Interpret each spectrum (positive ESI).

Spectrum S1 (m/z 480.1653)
81.0353:100 177.0351:83 84.0468:76 130.0521:55 76.0234:41 84.0820:38[C5H10N+] 131.0484:34[C9H7O+] 478.1454:31 308.0936:28 86.0982:27 125.0011:27 179.0510:26 85.0447:24 76.0411:23 127.0787:23 162.0227:23[C5H8NO3S+] 116.0193:21 185.0411:19
What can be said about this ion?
C18H30N3O10S+; most likely C18H29N3O10S as [M+H]+. No structure assigned. Likely class: Carboxylic acids and derivatives. A better scan would help confirm this. RT 2.3 min.

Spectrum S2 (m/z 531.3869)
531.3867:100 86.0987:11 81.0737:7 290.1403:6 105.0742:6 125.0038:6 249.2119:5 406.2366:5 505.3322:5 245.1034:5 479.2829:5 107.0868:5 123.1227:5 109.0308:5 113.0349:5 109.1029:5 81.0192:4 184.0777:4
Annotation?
Tentative composition C27H56NaO8+. Another ion of the same compound would help confirm this. RT 4.0 min.

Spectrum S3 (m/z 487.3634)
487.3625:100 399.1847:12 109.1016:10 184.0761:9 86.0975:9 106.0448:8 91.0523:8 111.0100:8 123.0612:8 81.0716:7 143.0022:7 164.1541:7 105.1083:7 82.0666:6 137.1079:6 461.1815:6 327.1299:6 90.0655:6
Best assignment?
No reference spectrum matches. Formula: undetermined. By mass alone: 137.1079 C8H13N2+, 109.1016 C8H13+, 86.0975 C5H12N+, 82.0666 C5H8N+, 81.0716 C6H9+. RT 4.0 min.

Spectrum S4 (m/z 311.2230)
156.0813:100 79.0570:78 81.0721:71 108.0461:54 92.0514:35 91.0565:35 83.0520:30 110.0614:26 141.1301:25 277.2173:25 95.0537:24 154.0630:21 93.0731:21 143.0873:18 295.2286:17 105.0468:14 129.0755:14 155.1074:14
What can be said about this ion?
Tentative composition C18H31O4+. A better scan would help confirm this. Much of the strong signal is not assigned to this ion. RT 3.0 min.

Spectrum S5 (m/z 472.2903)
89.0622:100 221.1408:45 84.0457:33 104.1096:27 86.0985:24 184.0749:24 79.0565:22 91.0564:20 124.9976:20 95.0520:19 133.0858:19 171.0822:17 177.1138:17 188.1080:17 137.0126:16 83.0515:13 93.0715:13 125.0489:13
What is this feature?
Tentative composition C24H42NO8+. Much of the strong signal is not assigned to this ion. RT 2.6 min.

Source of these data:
Acquired on: maXis
This injection: run type: pooled QC
Dataset: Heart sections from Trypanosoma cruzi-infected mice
